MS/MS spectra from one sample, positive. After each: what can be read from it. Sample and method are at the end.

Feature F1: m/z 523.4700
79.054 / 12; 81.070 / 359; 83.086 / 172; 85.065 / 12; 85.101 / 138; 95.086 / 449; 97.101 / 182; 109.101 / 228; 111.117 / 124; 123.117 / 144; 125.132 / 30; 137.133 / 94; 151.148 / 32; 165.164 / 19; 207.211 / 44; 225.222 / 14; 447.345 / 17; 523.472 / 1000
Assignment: Assigned ions: 123.117 C9H15+, 109.101 C8H13+, 97.101 C7H13+, 95.086 C7H11+, 83.086 C6H11+, 81.070 C6H9+. Tentative composition C33H63O4+. Confidence 0.66. Observed at 5.4 min.

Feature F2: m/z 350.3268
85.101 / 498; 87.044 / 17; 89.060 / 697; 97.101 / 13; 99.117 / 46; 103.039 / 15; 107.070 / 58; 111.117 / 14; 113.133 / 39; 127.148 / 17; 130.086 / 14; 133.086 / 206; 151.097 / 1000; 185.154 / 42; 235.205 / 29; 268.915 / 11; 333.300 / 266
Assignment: [M+NH4]+ of C19H40O4; a weak lead is 2-[2-(2-tridecoxyethoxy)ethoxy]ethanol, CCCCCCCCCCCCCOCCOCCOCCO or something close to it. Confidence 0.57. Observed at 5.5 min.
Structure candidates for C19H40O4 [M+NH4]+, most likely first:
0.57 2-[2-(2-tridecoxyethoxy)ethoxy]ethanol, CCCCCCCCCCCCCOCCOCCOCCO
0.43 not listed

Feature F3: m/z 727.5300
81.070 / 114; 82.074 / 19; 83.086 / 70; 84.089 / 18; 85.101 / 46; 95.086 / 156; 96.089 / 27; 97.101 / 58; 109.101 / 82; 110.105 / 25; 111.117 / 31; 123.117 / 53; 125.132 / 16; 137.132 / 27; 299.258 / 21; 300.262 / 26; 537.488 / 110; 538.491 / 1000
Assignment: Tentative composition C37H77NO10P+. The selected precursor is its M+1 isotope peak. Observed at 5.5 min.

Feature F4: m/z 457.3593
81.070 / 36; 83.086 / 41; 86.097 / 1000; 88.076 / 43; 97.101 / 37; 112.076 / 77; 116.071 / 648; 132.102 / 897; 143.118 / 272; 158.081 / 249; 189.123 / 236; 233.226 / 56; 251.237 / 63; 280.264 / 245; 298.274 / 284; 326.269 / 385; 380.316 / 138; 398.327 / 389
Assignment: Small ions: 116.071 C5H10NO2+, 86.097 C5H12N+. Possible markers: 86.097 (leucine or isoleucine immonium). Observed at 5.5 min.

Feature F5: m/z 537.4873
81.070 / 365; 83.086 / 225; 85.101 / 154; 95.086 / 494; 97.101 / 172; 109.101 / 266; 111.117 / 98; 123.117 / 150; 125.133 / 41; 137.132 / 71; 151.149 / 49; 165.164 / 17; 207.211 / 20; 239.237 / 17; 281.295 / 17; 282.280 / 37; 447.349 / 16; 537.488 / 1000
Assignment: Candidate ion formulas, none certain: C34H65O4+ (90% of fragment height). Assuming C34H65O4+: main product ions: 109.101 C8H13+, 95.086 C7H11+, 83.086 C6H11+, 81.070 C6H9+. Observed at 5.5 min.

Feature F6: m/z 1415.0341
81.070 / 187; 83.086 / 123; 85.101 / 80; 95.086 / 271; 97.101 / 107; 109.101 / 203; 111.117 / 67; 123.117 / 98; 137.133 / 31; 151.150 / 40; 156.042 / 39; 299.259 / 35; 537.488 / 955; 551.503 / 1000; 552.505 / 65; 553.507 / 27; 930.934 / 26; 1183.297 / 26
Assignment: Small ions: 109.101 C8H13+, 97.101 C7H13+, 95.086 C7H11+, 83.086 C6H11+, 81.070 C6H9+. Observed at 5.5 min.

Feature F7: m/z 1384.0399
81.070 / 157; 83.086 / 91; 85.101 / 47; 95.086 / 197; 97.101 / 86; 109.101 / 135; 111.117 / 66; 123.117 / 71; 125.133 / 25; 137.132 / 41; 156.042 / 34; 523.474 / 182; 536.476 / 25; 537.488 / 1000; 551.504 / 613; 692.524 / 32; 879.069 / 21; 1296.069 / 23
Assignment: Ion formula C74H149N2O16P2+; adduct and structure open. Another ion of the same compound would help confirm this. Some main peaks are unassigned, so the spectrum may be mixed. Observed at 5.6 min.

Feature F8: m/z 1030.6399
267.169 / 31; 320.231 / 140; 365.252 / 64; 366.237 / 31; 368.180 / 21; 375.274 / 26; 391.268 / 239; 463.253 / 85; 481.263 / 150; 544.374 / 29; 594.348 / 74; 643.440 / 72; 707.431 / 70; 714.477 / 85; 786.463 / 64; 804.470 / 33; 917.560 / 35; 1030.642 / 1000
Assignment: Ion C51H89N7NaO13+, likely [M+Na]+ of C51H89N7O13; structure open. Confidence 0.99. Observed at 5.6 min.
Structure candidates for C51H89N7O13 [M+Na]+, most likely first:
0.17 Surfactin A, CC(C)CCCCCCCC1CC(=O)NC(CCC(=O)O)C(=O)NC(CC(C)C)C(=O)NC(CC(C)C)C(=O)NC(C(C)C)C(=O)NC(CC(=O)O)C(=O)NC(CC(C)C)C(=O)NC(CC(C)C)C(=O)O1
0.08 CCC(C)C1NC(=O)C(CC(C)C)NC(=O)C(CC(=O)O)NC(=O)C(C(C)C)NC(=O)C(CC(C)C)NC(=O)C(CC(C)C)NC(=O)C(CCC(=O)O)NC(=O)CC(CCCCCCCC(C)C)OC1=O
0.08 CCC(C)CCCCCCC1CC(=O)NC(CCC(=O)O)C(=O)NC(CC(C)C)C(=O)NC(CC(C)C)C(=O)NC(C(C)C)C(=O)NC(CC(=O)O)C(=O)NC(CC(C)C)C(=O)NC(CC(C)C)C(=O)O1
0.06 CCC(C)CCCCCCC1CC(=O)NC(CCC(=O)O)C(=O)NC(CC(C)C)C(=O)NC(CC(C)C)C(=O)NC(C(C)C)C(=O)NC(CC(=O)O)C(=O)NC(CC(C)C)C(=O)NC(C(C)CC)C(=O)O1
0.03 Gageostatin C, CCC(C)CC(C)CCCC=CC(=O)NC(CCC(=O)O)C(=O)NC(CC(C)C)C(=O)NC(CC(C)C)C(=O)NC(C(=O)NC(CC(=O)O)C(=O)NC(CC(C)C)C(=O)NC(CC(C)C)C(=O)O)C(C)C
0.58 not listed

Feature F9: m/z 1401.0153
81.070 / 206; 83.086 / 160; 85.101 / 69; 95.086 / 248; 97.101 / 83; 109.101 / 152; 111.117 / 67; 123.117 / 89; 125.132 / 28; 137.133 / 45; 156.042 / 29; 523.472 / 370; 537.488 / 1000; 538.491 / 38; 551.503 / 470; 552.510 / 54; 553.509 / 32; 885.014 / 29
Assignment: Small ions: 123.117 C9H15+, 109.101 C8H13+, 95.086 C7H11+, 83.086 C6H11+, 81.070 C6H9+. Observed at 5.6 min.

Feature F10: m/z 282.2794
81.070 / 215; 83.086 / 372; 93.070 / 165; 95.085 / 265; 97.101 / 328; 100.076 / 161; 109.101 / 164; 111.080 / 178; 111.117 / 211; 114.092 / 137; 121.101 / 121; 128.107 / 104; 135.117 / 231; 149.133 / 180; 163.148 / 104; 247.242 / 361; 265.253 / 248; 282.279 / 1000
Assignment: A weak lead: FA 18:1 amide, C18H35NO, [M+H]+. Confidence 0.51. Observed at 5.7 min.

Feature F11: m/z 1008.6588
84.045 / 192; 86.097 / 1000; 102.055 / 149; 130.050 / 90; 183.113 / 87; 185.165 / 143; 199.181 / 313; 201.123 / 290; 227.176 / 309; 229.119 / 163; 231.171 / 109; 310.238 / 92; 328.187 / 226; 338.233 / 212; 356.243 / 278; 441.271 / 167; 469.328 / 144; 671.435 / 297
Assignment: Ion C51H90N7O13+, likely [M+H]+ of C51H89N7O13; structure open. Confidence 0.99. Observed at 5.7 min.
Structure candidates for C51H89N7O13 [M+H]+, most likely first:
0.27 CC(C)CCCCCCCCC1CC(=O)NC(CCC(=O)O)C(=O)NC(CC(C)C)C(=O)NC(CC(C)C)C(=O)NC(C(C)C)C(=O)NC(CC(=O)O)C(=O)NC(CC(C)C)C(=O)NC(C(C)C)C(=O)O1
0.05 CCCCCCCCCCCC1CC(=O)NC(CCC(=O)O)C(=O)NC(CC(C)C)C(=O)NC(CC(C)C)C(=O)NC(C(C)C)C(=O)NC(CC(=O)O)C(=O)NC(CC(C)C)C(=O)NC(C(C)C)C(=O)O1 (in silico)
0.04 CCC(C)CCCCCCCC1CC(=O)NC(CCC(=O)O)C(=O)NC(CC(C)C)C(=O)NC(CC(C)C)C(=O)NC(C(C)C)C(=O)NC(CC(=O)O)C(=O)NC(CC(C)C)C(=O)NC(C(C)C)C(=O)O1
0.64 not listed

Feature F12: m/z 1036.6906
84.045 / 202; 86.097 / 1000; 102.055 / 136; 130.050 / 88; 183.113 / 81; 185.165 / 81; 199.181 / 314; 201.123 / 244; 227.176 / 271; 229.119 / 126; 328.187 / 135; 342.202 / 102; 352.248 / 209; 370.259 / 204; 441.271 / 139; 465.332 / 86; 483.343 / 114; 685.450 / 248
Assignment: Ion C53H94N7O13+, likely [M+H]+ of C53H93N7O13; structure open. Confidence 1.00. Observed at 5.7 min.
Structure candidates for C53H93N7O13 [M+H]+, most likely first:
0.30 Surfactin C, CC(C)CCCCCCCCCC1CC(O)=NC(CCC(=O)O)C(O)=NC(CC(C)C)C(O)=NC(CC(C)C)C(O)=NC(C(C)C)C(O)=NC(CC(=O)O)C(O)=NC(CC(C)C)C(O)=NC(CC(C)C)C(=O)O1
0.15 CCCCCCCCCCCCC1CC(=O)NC(CCC(=O)O)C(=O)NC(CC(C)C)C(=O)NC(CC(C)C)C(=O)NC(C(C)C)C(=O)NC(CC(=O)O)C(=O)NC(CC(C)C)C(=O)NC(CC(C)C)C(=O)O1
0.07 CC(C)CCCCCCCCCCC1OC(=O)C(CC(C)C)NC(=O)C(CC(C)C)NC(=O)C(CC(=O)O)NC(=O)C(C(C)C)NC(=O)C(CC(C)C)NC(=O)C(CC(C)C)NC(=O)C(CCC(=O)O)NC1=O
0.06 CCC(C)CCCCCCCCC1CC(O)=NC(CCC(=O)O)C(O)=NC(CC(C)C)C(O)=NC(CC(C)C)C(O)=NC(C(C)C)C(O)=NC(CC(=O)O)C(O)=NC(CC(C)C)C(O)=NC(CC(C)C)C(=O)O1
0.05 CCC(C)CCCCCCCCC1CC(=O)NC(CCC(=O)O)C(=O)NC(CC(C)C)C(=O)NC(CC(C)C)C(=O)NC(C(C)C)C(=O)NC(CC(=O)O)C(=O)NC(CC(C)C)C(=O)NC(C(C)CC)C(=O)O1
0.37 not listed

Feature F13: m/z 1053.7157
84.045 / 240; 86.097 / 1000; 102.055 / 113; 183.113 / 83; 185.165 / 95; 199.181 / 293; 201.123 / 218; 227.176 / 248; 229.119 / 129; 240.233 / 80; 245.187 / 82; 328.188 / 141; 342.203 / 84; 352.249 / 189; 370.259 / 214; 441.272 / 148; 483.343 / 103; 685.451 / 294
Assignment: [M+NH4]+ of C53H93N7O13; a weak lead is CCCCCCCCCCCCC1CC(=O)NC(CCC(=O)O)C(=O)NC(CC(C)C)C(=O)NC(CC(C)C)C(=O)NC(C(C)C)C(=O)NC(CC(=O)O)C(=O)NC(CC(C)C)C(=O)NC(CC(C)C)C(=O)O1 or something close to it. Class: Peptidomimetics. Confidence 0.52. Observed at 5.7 min.
Structure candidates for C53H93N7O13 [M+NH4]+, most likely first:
0.06 CCCCCCCCCCCCC1CC(=O)NC(CCC(=O)O)C(=O)NC(CC(C)C)C(=O)NC(CC(C)C)C(=O)NC(C(C)C)C(=O)NC(CC(=O)O)C(=O)NC(CC(C)C)C(=O)NC(CC(C)C)C(=O)O1
0.06 Surfactin C, CC(C)CCCCCCCCCC1CC(O)=NC(CCC(=O)O)C(O)=NC(CC(C)C)C(O)=NC(CC(C)C)C(O)=NC(C(C)C)C(O)=NC(CC(=O)O)C(O)=NC(CC(C)C)C(O)=NC(CC(C)C)C(=O)O1
0.88 not listed

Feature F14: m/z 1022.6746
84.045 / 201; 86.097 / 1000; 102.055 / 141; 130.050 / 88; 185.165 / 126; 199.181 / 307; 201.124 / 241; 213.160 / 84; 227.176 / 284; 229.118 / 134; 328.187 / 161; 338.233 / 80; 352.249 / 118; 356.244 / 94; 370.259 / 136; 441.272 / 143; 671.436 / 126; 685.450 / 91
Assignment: Ion C52H92N7O13+, likely [M+H]+ of C52H91N7O13; structure open. Confidence 0.98. Observed at 5.8 min.
Structure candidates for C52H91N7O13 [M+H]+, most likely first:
0.30 Surfactin B, CC(C)CCCCCCCCC1CC(=O)NC(CCC(=O)O)C(=O)NC(CC(C)C)C(=O)NC(CC(C)C)C(=O)NC(C(C)C)C(=O)NC(CC(=O)O)C(=O)NC(CC(C)C)C(=O)NC(CC(C)C)C(=O)O1
0.17 CCC(C)CCCCCCCC1CC(=O)NC(CCC(=O)O)C(=O)NC(CC(C)C)C(=O)NC(CC(C)C)C(=O)NC(C(C)C)C(=O)NC(CC(=O)O)C(=O)NC(CC(C)C)C(=O)NC(CC(C)C)C(=O)O1
0.16 CCC(C)C1NC(=O)C(CC(C)C)NC(=O)C(CC(=O)O)NC(=O)C(C(C)C)NC(=O)C(CC(C)C)NC(=O)C(CC(C)C)NC(=O)C(CCC(=O)O)NC(=O)CC(CCCCCCCCC(C)C)OC1=O
0.09 Surfactin, CCCCCCCCCCCC1CC(=O)NC(CCC(=O)O)C(=O)NC(CC(C)C)C(=O)NC(CC(C)C)C(=O)NC(C(C)C)C(=O)NC(CC(=O)O)C(=O)NC(CC(C)C)C(=O)NC(CC(C)C)C(=O)O1
0.28 not listed

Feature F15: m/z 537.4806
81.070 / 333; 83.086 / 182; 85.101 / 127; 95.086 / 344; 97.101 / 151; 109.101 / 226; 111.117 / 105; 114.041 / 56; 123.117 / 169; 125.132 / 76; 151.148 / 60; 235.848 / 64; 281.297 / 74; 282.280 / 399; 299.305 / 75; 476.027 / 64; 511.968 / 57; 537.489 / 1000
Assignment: Tentative composition C34H63O4+. The selected precursor is its M+2 isotope peak. Confidence 0.56. Observed at 5.8 min.

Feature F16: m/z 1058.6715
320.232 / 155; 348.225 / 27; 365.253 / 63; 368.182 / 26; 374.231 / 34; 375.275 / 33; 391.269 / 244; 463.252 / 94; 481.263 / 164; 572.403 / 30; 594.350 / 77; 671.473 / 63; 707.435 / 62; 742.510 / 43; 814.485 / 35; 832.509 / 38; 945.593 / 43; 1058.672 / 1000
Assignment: Ion C53H93N7NaO13+, likely [M+Na]+ of C53H93N7O13; structure open. Class: Peptidomimetics. Confidence 0.98. Observed at 5.8 min.
Structure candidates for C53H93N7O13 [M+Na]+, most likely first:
0.30 Surfactin C, CC(C)CCCCCCCCCC1CC(O)=NC(CCC(=O)O)C(O)=NC(CC(C)C)C(O)=NC(CC(C)C)C(O)=NC(C(C)C)C(O)=NC(CC(=O)O)C(O)=NC(CC(C)C)C(O)=NC(CC(C)C)C(=O)O1
0.10 CC(C)CCCCCCCCCCC1OC(=O)C(CC(C)C)NC(=O)C(CC(C)C)NC(=O)C(CC(=O)O)NC(=O)C(C(C)C)NC(=O)C(CC(C)C)NC(=O)C(CC(C)C)NC(=O)C(CCC(=O)O)NC1=O
0.10 CCCCCCCCCCCCC1CC(=O)NC(CCC(=O)O)C(=O)NC(CC(C)C)C(=O)NC(CC(C)C)C(=O)NC(C(C)C)C(=O)NC(CC(=O)O)C(=O)NC(CC(C)C)C(=O)NC(CC(C)C)C(=O)O1
0.06 CCC(C)CCCCCCCCC1CC(O)=NC(CCC(=O)O)C(O)=NC(CC(C)C)C(O)=NC(CC(C)C)C(O)=NC(C(C)C)C(O)=NC(CC(=O)O)C(O)=NC(CC(C)C)C(O)=NC(CC(C)C)C(=O)O1
0.06 CCC(C)CCCCCCCCC1CC(=O)NC(CCC(=O)O)C(=O)NC(CC(C)C)C(=O)NC(CC(C)C)C(=O)NC(C(C)C)C(=O)NC(CC(=O)O)C(=O)NC(CC(C)C)C(=O)NC(C(C)CC)C(=O)O1
0.38 not listed

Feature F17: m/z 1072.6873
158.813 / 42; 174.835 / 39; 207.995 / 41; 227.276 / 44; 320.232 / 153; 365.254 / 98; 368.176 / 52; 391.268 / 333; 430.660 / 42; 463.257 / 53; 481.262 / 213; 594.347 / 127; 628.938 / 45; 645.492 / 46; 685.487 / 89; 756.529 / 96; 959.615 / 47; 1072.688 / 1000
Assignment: [M+Na]+ of C54H95N7O13; probably Surfactin D, CC(C)CCCCCCCCCCC1CC(=O)NC(CCC(=O)O)C(=O)NC(CC(C)C)C(=O)NC(CC(C)C)C(=O)NC(C(C)C)C(=O)NC(CC(=O)O)C(=O)NC(CC(C)C)C(=O)NC(CC(C)C)C(=O)O1 or a near isomer. Class: Peptidomimetics. Confidence 0.88. Observed at 5.8 min.
Structure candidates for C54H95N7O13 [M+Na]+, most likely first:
0.33 Surfactin D, CC(C)CCCCCCCCCCC1CC(=O)NC(CCC(=O)O)C(=O)NC(CC(C)C)C(=O)NC(CC(C)C)C(=O)NC(C(C)C)C(=O)NC(CC(=O)O)C(=O)NC(CC(C)C)C(=O)NC(CC(C)C)C(=O)O1
0.09 CCC(C)CCCCCCCCC1CC(=O)NC(CCC(=O)OC)C(=O)NC(CC(C)C)C(=O)NC(CC(C)C)C(=O)NC(C(C)C)C(=O)NC(CC(=O)O)C(=O)NC(CC(C)C)C(=O)NC(CC(C)C)C(=O)O1
0.07 CCCC1NC(=O)C(CCC(=O)O)NC(=O)CC(CCCCCCCCCCCC(C)C)OC(=O)C(C(C)C)NC(=O)C(CC(C)C)NC(=O)C(CC(=O)O)NC(=O)C(CC(C)C)NC(=O)C(CC(C)C)NC1=O
0.04 CCC(C)C1NC(=O)C(CC(C)C)NC(=O)C(CC(=O)O)NC(=O)C(C(C)C)NC(=O)C(CC(C)C)NC(=O)C(CC(C)C)NC(=O)C(CCC(=O)O)NC(=O)CC(CCCCCCCCCCC(C)C)OC1=O (in silico)
0.04 CCC(C)CCCCCCCCC1CC(=O)NC(CCC(=O)OC)C(=O)NC(CC(C)C)C(=O)NC(CC(C)C)C(=O)NC(C(C)C)C(=O)NC(CC(=O)O)C(=O)NC(CC(C)C)C(=O)NC(C(C)CC)C(=O)O1
0.43 not listed

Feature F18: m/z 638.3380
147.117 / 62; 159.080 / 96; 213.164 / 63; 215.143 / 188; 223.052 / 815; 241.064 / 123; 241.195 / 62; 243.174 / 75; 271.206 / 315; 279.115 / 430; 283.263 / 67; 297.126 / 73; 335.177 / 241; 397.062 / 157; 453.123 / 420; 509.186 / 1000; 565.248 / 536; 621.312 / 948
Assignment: Tentative composition C33H54NO7P2+. Confidence 0.59. Observed at 5.9 min.
Structure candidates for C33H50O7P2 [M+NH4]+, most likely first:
0.39 CC(C)(C)c1ccc(OP2OCC3(CO2)COP(=O)(Oc2ccc(C(C)(C)C)cc2C(C)(C)C)OC3)c(C(C)(C)C)c1
0.61 not listed

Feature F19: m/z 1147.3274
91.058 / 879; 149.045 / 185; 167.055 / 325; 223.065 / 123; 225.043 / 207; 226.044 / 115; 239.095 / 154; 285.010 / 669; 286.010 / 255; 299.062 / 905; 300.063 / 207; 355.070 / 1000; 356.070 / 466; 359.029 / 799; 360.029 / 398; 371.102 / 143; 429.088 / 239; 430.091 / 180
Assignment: Likely siloxane background ion. Confidence 0.95. Observed at 5.9 min.

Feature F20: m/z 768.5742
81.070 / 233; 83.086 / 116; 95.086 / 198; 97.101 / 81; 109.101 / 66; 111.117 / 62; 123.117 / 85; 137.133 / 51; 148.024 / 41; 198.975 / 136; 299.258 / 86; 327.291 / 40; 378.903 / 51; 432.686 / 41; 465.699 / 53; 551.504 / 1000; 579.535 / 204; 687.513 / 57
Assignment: Small ions: 123.117 C9H15+, 97.101 C7H13+, 95.086 C7H11+, 83.086 C6H11+, 81.070 C6H9+. Observed at 5.9 min.

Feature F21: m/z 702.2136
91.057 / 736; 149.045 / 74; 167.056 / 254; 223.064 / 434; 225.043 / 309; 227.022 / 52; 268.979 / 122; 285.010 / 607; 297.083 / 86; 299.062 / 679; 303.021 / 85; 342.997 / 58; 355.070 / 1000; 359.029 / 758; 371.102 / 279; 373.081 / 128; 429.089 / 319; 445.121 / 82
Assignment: Likely siloxane background ion. Confidence 0.95. Observed at 6.0 min.

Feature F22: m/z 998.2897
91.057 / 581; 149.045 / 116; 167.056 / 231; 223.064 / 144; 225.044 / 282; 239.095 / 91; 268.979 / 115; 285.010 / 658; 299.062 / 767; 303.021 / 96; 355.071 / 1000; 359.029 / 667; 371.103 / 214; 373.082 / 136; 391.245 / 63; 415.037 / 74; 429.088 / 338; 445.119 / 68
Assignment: Likely siloxane background ion. Confidence 0.95. Observed at 6.0 min.

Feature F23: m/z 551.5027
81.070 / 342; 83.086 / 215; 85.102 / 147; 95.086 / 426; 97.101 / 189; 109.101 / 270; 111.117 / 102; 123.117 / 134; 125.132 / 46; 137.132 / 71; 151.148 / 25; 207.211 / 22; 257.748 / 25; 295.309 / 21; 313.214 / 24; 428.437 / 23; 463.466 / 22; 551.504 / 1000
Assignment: Tentative composition C35H67O4+. Confidence 0.70. Observed at 6.0 min.

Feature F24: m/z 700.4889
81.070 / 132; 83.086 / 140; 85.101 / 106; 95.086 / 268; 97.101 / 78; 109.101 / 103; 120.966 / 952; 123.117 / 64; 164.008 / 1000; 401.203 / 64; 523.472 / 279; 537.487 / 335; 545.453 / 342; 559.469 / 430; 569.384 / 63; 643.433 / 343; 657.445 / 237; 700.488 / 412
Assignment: Fragment formulas: 559.469 C34H64NaO4+, 164.008 C2H8NNaO4P+. Ion C36H72NNaO8P+, likely [M+Na]+ of C36H72NO8P; structure open. Class: Glycerophospholipids. Confidence 0.96. Observed at 6.1 min.
Structure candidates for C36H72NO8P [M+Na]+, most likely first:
0.30 CCCCCCCCCCCCCCC(=O)OCC(COP(=O)(O)OCCNC)OC(=O)CCCCCCCCCCCCCC
0.04 CCCCCCCCCCCCCCC(=O)OCC(COP(=O)(O)OCCCN)OC(=O)CCCCCCCCCCCCCC
0.66 not listed

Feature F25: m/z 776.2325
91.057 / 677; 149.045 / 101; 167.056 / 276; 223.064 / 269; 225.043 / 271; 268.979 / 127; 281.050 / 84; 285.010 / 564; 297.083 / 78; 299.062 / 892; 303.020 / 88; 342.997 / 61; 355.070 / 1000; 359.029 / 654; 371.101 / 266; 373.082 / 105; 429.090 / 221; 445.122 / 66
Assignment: Likely siloxane background ion. Confidence 0.95. Observed at 6.2 min.

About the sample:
Species: Bacillus subtilis
Instrument: Q Exactive
Study: Bacillus-Fungus interaction IV
Accession: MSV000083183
